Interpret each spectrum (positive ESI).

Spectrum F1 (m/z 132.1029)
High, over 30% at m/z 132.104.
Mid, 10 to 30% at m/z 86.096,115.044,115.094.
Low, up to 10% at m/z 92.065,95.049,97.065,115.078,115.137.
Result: Precursor loses H2O + NH3 to 97.065, CH2O2 to 86.096. Small ions: 86.096 C5H12N+. It comes off at 94 s.

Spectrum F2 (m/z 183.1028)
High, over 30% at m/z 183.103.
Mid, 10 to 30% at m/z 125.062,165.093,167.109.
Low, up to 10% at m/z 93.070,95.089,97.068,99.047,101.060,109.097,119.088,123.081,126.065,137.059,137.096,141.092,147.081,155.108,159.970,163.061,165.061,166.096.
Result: Precursor loses CO to 155.108, C2H2O to 141.092, CH2O2 to 137.096, C2H4O2 to 123.081. Small ions: 101.060 C5H9O2+, 93.070 C7H9+. It comes off at 88 s.

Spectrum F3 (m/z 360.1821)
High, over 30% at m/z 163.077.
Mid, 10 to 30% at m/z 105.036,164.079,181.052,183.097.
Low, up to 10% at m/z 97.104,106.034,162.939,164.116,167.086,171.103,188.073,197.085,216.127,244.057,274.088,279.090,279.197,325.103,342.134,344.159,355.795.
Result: Best ion formula, uncertain: C20H26NO5+. It comes off at 94 s.

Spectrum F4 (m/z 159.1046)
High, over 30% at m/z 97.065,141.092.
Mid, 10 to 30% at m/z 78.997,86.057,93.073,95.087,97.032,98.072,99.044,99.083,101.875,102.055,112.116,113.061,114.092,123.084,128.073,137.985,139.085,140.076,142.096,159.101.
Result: Precursor loses C2H4O2 to 99.083, CH2O2 + H2O to 95.087. It comes off at 89 s.

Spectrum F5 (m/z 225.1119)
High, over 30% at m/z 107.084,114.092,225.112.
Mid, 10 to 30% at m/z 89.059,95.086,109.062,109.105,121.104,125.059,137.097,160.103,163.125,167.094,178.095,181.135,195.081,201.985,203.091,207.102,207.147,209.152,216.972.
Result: Best ion formula, uncertain: C12H17O4+. This scan alone may not settle the call. Much of the strong signal is not assigned to this ion. It comes off at 84 s.

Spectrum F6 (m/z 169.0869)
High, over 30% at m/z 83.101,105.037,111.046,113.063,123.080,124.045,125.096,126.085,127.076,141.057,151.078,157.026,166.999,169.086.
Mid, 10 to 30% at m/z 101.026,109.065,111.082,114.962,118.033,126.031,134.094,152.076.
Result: Best ion formula, uncertain: C9H13O3+. This scan alone may not settle the call. It comes off at 96 s.

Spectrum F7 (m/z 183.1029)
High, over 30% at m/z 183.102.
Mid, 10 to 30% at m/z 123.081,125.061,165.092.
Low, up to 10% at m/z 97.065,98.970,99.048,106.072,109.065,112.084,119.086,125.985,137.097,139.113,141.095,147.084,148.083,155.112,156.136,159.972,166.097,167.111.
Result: Precursor loses H2O to 165.092, CO2 to 139.113, CH2O2 to 137.097, C2H4O2 to 123.081. Small ions: 123.081 C8H11O+, 109.065 C7H9O+, 97.065 C6H9O+. It comes off at 87 s.

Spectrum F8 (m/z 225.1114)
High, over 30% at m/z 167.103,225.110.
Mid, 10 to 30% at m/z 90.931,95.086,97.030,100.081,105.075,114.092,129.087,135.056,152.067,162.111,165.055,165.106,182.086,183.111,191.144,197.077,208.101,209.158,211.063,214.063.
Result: Best ion formula, uncertain: C12H17O4+. This scan alone may not settle the call. Much of the strong signal is not assigned to this ion. It comes off at 84 s.

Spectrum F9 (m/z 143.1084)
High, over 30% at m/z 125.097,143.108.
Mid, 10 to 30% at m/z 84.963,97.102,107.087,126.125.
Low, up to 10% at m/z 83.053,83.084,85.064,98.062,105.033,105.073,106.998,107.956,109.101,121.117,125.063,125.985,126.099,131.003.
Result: Precursor loses H2O to 125.097, 2 H2O to 107.087, CH2O2 to 97.102. Small ions: 109.101 C8H13+. It comes off at 89 s.

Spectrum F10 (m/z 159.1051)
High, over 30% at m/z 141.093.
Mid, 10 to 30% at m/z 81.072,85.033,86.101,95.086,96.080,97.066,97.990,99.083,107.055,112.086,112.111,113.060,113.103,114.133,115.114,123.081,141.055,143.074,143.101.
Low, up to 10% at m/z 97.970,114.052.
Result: Precursor loses H2O to 141.093, CO2 to 115.114, C2H4O2 to 99.083. Small ions: 112.111 C7H14N+. It comes off at 92 s.

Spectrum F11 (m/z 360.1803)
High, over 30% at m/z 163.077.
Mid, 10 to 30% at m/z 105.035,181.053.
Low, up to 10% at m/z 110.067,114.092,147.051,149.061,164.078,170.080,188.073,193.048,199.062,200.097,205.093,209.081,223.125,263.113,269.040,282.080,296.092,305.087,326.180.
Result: Best ion formula, uncertain: C20H26NO5+. It comes off at 96 s.

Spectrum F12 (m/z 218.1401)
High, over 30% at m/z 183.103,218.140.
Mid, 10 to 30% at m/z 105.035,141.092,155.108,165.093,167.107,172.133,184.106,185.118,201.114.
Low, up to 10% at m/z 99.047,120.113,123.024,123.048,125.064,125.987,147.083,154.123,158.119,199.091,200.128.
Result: Best ion formula, uncertain: C10H20NO4+. It comes off at 89 s.

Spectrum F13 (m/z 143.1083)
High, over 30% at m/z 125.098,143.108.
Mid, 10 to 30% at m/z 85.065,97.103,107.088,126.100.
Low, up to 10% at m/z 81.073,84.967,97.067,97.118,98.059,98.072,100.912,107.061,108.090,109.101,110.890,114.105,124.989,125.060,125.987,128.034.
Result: Precursor loses H2O to 125.098, CH2O2 to 97.103. Small ions: 109.101 C8H13+, 85.065 C5H9O+. It comes off at 86 s.

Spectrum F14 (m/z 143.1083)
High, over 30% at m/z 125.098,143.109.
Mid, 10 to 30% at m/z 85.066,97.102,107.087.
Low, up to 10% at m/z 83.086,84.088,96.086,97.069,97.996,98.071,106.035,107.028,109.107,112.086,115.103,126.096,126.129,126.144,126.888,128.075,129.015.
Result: Precursor loses H2O to 125.098, 2 H2O to 107.087, CH2O2 to 97.102, C2H4O2 to 83.086. Small ions: 97.102 C7H13+. It comes off at 87 s.

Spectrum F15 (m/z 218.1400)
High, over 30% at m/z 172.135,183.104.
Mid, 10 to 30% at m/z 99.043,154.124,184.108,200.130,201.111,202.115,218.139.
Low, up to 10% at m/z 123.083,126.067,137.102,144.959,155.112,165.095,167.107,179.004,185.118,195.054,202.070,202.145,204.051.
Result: Best ion formula, uncertain: C10H20NO4+. It comes off at 90 s.

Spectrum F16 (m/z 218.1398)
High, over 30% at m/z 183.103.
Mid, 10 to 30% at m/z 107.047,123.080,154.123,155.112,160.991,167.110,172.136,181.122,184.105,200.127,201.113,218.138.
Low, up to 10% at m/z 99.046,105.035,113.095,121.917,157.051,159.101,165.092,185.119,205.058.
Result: Composition C10H20NO4+; not identified further. It comes off at 87 s.

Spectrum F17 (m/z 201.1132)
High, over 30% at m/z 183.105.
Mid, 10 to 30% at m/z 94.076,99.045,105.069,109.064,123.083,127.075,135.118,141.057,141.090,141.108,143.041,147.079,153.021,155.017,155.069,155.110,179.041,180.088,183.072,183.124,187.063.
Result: Best ion formula, uncertain: C10H17O4+. It comes off at 96 s.

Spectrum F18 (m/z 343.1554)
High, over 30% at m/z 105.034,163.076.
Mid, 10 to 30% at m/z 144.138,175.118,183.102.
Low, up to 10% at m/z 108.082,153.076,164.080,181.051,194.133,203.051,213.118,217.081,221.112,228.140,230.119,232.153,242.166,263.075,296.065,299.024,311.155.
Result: Composition C20H23O5+; not identified further. It comes off at 89 s.

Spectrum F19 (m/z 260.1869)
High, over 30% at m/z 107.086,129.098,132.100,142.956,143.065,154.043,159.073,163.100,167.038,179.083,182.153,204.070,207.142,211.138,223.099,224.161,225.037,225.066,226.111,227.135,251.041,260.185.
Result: Best ion formula, uncertain: C13H26NO4+. The call may need more than this one scan. Much of the strong signal is not assigned to this ion. It comes off at 85 s.

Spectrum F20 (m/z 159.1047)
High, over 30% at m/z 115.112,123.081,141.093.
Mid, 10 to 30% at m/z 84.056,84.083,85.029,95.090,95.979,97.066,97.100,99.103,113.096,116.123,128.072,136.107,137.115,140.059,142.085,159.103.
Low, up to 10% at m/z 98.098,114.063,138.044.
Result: Precursor loses H2O to 141.093. It comes off at 91 s.

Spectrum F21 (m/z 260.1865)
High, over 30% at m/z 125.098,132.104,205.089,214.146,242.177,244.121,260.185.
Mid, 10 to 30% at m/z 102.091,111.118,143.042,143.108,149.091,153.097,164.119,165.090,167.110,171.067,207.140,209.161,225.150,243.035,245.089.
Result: Best ion formula, uncertain: C13H26NO4+. Much of the strong signal is not assigned to this ion. It comes off at 83 s.

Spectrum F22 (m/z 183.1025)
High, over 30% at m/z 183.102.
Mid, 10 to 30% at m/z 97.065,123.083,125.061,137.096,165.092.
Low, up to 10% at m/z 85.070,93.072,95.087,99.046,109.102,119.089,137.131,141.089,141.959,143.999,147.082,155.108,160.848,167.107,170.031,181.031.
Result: Composition C10H15O3+; not identified further. This scan alone may not settle the call. It comes off at 90 s.

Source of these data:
Sample origin: Homo sapiens
Mass spectrometer: maXis
Study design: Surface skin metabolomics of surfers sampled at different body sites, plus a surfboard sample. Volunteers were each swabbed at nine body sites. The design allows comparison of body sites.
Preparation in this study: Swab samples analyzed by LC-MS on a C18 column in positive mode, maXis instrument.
Method: C18 column, positive mode, maXis
Material: swab, mouth
Study: Surferbiome London
